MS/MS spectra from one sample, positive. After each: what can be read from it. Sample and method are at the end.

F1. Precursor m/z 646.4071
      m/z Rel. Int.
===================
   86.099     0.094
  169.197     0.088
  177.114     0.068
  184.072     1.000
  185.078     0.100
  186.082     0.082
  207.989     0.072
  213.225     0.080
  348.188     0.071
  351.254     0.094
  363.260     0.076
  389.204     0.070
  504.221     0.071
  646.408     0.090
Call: Likely the lipid PS 27:1 (C33H62NO10P, [M+H-H2O]+). A better scan would help confirm this. Retention 7.6 min.
Fragment ions: 646.408 C33H61NO9P+ precursor | 351.254 C21H35O4+

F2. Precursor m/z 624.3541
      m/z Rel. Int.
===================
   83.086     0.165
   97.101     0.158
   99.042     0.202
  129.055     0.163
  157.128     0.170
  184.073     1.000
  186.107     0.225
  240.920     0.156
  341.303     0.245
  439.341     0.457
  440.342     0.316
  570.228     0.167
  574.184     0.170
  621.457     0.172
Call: Low-mass fragments fit 129.055 C6H9O3+, 97.101 C7H13+, 83.086 C6H11+. No confident formula. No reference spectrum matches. Retention 7.8 min.

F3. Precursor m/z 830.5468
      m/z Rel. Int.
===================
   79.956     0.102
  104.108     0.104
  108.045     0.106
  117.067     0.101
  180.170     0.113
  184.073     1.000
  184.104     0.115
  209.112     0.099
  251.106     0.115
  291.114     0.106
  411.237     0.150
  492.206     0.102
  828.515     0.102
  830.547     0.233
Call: Best ion formula, uncertain: C42H82NNaO11P+. This ion alone may not settle the call. Retention 7.8 min.
Fragment ions: 830.547 C42H82NNaO11P+ precursor | 108.045 C6H6NO+ | 104.108 C5H14NO+

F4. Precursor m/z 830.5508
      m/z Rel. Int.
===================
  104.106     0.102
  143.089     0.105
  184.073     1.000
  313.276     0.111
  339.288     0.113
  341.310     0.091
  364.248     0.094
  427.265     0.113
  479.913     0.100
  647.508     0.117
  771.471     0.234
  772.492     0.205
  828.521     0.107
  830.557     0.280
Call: Tentatively CCCCCCCCCCCCCCCC(=O)OCC(COP(=O)([O-])OCC[N+](C)(C)C)OC(=O)CCCC=CCC1C(O)CC(O)OC1C=CC(O)CCCCC or a related isomer (C44H82NO12P, [M+H-H2O]+). Retention 7.9 min.
Fragment ions: 830.557 C44H81NO11P+ precursor | 772.492 C41H73O11P+• | 427.265 C30H35O2+ | 364.248 C21H34NO4+ | 339.288 C21H39O3+ | 313.276 C22H35N+•

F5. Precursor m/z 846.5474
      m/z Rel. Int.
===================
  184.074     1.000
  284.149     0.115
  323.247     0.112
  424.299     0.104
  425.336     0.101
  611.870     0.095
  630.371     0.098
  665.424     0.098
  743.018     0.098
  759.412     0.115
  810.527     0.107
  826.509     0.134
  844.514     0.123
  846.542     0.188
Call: Best ion formula, uncertain: C44H81NO12P+. Retention 7.9 min.
Fragment ions: 846.542 C44H81NO12P+ precursor | 810.527 C44H77NO10P+ | 323.247 C19H33NO3+• | 284.149 C14H22NO5+

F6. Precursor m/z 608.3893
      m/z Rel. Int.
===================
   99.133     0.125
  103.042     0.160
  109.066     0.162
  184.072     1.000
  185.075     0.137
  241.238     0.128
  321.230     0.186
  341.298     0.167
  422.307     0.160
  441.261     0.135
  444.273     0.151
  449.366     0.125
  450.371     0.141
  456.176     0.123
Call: Tentatively the lipid PC 22:1;O (C30H58NO9P, [M+H]+). A better scan would help confirm this. Retention 7.9 min.
Fragment ions: 450.371 C24H53NO4P+ | 444.273 C19H43NO8P+ | 441.261 C20H42O8P+ | 321.230 C19H31NO3+• | 103.042 C7H5N+•

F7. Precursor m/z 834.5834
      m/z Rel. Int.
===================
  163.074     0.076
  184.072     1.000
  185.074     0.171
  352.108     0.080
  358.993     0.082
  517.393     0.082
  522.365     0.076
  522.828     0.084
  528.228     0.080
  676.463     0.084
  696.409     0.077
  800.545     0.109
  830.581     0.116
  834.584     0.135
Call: Best ion formula, uncertain: C44H85NO11P+. Retention 8.0 min.
Fragment ions: 834.584 C44H85NO11P+ precursor | 800.545 C43H79NO10P+ | 352.108 C20H19NO3P+

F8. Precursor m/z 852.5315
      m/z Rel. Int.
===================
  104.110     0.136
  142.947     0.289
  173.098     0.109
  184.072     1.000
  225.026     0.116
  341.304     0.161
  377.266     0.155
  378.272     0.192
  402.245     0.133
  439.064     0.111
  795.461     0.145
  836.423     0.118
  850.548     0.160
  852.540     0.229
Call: Best ion formula, uncertain: C46H79NO11P+. A better scan would help confirm this. Retention 8.1 min.

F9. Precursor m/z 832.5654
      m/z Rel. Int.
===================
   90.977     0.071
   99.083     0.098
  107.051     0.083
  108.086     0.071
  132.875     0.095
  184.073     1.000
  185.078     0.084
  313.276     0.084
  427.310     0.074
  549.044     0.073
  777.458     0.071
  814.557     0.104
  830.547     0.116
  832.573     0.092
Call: Best ion formula, uncertain: C44H83NO11P+. A better scan would help confirm this. Retention 8.1 min.
Candidates for C44H82NO11P [M+H]+, with the chance of each: p-isopgf2-pc, CCCCCCCCCCCCCCCC(=O)OCC(COP(=O)([O-])OCC[N+](C)(C)C)OC(=O)CCCC=CCC1C(O)CC(O)C1C=CC(O)CCCCC (0.13) | not listed (0.87)
Fragment ions: 832.573 C44H83NO11P+ precursor | 814.557 C44H81NO10P+

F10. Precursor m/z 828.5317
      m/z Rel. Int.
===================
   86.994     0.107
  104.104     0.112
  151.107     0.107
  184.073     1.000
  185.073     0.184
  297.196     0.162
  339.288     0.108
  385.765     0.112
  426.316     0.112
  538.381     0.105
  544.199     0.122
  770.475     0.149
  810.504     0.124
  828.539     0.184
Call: Best ion formula, uncertain: C44H79NO11P+. A better scan would help confirm this. Retention 8.2 min.
Candidates for C44H78NO11P [M+H]+, with the chance of each: CCCCCC=CCC1C(=CC2OC2CCCC(=O)OC(COC(=O)CCCCCCCCCCCCCCC)COP(=O)([O-])OCC[N+](C)(C)C)C(=O)CC1O (0.20) | CCC=CCC(O)C=CC1C2CC(OO2)C1CC=CCCCC(=O)OC(COC(=O)CCCCCCCCCCCCCCC)COP(=O)([O-])OCC[N+](C)(C)C (0.04) | not listed (0.76)
Fragment ions: 828.539 C44H79NO11P+ precursor | 810.504 C44H75O11P+• | 770.475 C41H71O11P+• | 538.381 C31H55O5P+• | 426.316 C31H40N+ | 339.288 C21H39O3+

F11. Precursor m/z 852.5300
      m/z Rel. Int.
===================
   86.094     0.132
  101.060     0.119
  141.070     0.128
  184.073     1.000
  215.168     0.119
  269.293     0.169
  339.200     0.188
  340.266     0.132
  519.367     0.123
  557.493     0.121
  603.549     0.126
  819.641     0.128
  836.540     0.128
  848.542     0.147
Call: Low-mass fragments fit 141.070 C11H9+. No confident formula. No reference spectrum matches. Retention 8.3 min.

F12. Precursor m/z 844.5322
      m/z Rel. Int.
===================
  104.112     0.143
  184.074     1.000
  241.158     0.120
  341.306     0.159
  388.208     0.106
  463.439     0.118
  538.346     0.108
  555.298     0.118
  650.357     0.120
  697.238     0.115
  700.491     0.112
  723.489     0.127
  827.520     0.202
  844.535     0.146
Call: Best ion formula, uncertain: C44H79NO12P+. Retention 8.4 min.
Fragment ions: 844.535 C44H79NO12P+ precursor | 700.491 C38H71NO8P+ | 555.298 C28H46NO8P+• | 341.306 C21H41O3+

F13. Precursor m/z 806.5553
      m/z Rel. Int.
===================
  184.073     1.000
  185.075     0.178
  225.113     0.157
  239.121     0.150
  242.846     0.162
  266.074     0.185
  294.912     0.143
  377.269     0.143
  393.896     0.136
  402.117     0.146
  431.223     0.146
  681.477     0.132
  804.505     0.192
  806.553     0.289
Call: Best ion formula, uncertain: C42H81NO11P+. A better scan would help confirm this. Retention 8.7 min.
Fragment ions: 806.553 C42H81NO11P+ precursor | 431.223 C28H31O4+ | 377.269 C23H37O4+ | 225.113 C12H17O4+

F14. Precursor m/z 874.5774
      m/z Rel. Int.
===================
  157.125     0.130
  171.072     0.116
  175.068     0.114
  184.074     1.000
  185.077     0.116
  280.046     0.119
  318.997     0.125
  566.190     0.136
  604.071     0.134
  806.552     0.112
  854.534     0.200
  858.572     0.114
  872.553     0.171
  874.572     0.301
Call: Best ion formula, uncertain: C46H85NO12P+. Retention 8.8 min.

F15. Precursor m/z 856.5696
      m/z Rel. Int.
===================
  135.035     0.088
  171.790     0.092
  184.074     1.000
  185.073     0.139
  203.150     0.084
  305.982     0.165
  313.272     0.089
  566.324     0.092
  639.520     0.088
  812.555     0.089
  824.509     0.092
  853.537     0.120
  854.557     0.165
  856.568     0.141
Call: Best ion formula, uncertain: C46H83NO11P+. Retention 8.9 min.
Fragment ions: 856.568 C46H83NO11P+ precursor | 639.520 C38H71O7+ | 566.324 C30H49NO7P+

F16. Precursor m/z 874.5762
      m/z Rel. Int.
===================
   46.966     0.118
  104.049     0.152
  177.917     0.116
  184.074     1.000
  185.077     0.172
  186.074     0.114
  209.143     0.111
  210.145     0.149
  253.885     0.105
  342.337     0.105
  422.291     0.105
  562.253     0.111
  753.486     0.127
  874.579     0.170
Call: Best ion formula, uncertain: C46H85NO12P+. A better scan would help confirm this. Retention 8.9 min.
Fragment ions: 874.579 C46H85NO12P+ precursor | 562.253 C26H43O11P+• | 422.291 C24H40NO5+ | 342.337 C21H44NO2+ | 104.049 C7H6N+

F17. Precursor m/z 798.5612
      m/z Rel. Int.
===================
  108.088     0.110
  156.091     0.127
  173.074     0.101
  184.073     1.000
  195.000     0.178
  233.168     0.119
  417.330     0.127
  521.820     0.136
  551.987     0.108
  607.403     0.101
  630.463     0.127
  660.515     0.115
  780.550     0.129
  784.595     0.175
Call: Likely the lipid PC 36:4;O (C44H80NO9P, [M+H]+). Retention 9.3 min.
Fragment ions: 780.550 C44H79NO8P+ | 607.403 C34H58NO6P+•

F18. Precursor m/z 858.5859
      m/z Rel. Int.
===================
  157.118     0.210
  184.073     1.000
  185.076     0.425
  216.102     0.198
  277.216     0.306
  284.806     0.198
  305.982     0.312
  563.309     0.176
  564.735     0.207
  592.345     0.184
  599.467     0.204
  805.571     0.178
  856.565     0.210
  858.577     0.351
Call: Best ion formula, uncertain: C46H85NO11P+. Retention 9.4 min.

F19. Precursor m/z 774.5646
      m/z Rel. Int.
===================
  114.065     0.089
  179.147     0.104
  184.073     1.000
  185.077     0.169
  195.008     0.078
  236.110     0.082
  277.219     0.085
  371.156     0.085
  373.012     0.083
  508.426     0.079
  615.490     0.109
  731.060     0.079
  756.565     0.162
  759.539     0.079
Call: Likely the lipid PC 34:2;O (C42H80NO9P, [M+H]+). Retention 9.6 min.
Fragment ions: 615.490 C39H68O3P+

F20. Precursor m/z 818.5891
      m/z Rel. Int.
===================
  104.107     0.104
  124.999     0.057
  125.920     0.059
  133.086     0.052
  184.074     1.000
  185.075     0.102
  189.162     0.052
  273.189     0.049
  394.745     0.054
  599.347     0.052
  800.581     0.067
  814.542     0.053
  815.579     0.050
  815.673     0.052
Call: Likely the lipid PC 36:2;O2 (C44H84NO10P, [M+H]+). Retention 9.8 min.
Fragment ions: 800.581 C44H83NO9P+ | 104.107 C5H14NO+

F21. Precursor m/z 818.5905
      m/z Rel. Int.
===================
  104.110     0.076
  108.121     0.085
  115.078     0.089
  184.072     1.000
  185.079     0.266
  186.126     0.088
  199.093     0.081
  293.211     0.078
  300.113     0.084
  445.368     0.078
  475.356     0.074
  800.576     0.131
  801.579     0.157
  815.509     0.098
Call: Likely the lipid PC 36:2;O2 (C44H84NO10P, [M+H]+). Retention 10.0 min.
Fragment ions: 800.576 C44H83NO9P+ | 475.356 C26H52O5P+ | 445.368 C29H49O3+ | 293.211 C18H29O3+

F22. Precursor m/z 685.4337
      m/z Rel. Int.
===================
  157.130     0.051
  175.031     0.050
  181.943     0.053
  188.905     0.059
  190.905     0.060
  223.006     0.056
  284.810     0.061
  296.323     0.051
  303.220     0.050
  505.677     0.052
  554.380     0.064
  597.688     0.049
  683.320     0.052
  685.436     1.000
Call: Best ion formula, uncertain: C42H63NaO4P+. This ion alone may not settle the call. Retention 10.2 min.

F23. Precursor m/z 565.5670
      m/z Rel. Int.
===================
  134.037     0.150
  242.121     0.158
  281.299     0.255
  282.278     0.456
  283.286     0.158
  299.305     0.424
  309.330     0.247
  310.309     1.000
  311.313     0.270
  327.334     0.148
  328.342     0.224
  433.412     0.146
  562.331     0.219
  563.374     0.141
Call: Best ion formula, uncertain: C36H73N2O2+. Some main peaks are unassigned, so the spectrum may be mixed. Retention 10.6 min.

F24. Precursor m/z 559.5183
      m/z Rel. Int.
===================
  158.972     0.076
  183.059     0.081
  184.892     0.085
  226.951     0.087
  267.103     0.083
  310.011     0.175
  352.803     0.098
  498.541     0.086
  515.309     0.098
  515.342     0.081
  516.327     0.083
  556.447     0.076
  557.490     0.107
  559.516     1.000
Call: Best ion formula, uncertain: C34H68N2NaO2+. This ion alone may not settle the call. Retention 11.2 min.

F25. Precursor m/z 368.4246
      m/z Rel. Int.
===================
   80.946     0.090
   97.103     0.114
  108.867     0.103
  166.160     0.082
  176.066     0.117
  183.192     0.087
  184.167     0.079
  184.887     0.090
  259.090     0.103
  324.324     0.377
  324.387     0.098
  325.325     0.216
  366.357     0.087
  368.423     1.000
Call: Best ion formula, uncertain: C25H54N+. A better scan would help confirm this. Some main peaks are unassigned, so the spectrum may be mixed. Retention 11.3 min.

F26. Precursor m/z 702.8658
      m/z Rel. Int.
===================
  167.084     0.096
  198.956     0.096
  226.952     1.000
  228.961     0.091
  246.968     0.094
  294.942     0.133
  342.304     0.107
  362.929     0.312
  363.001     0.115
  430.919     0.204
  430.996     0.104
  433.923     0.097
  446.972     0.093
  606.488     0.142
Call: Likely salt cluster ion: C10H6O16F6Na9+. A better scan would help confirm this. Retention 13.2 min.

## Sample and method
Sample origin: Mus musculus
Mass spectrometer: maXis
Preparation in this study: Tissue and swab extracts in ethanol-water (9:1) or methanol-water (1:1) with sulfa drug internal standards; reverse phase C18 LC-MS, ESI positive, maXis impact HD QTOF.
This injection: extract: ethanol-water (9:1); health: healthy; genotype: specific pathogen free; sex: female; method: extraction ethanol-water (9:1); C18 positive ESI
Dataset: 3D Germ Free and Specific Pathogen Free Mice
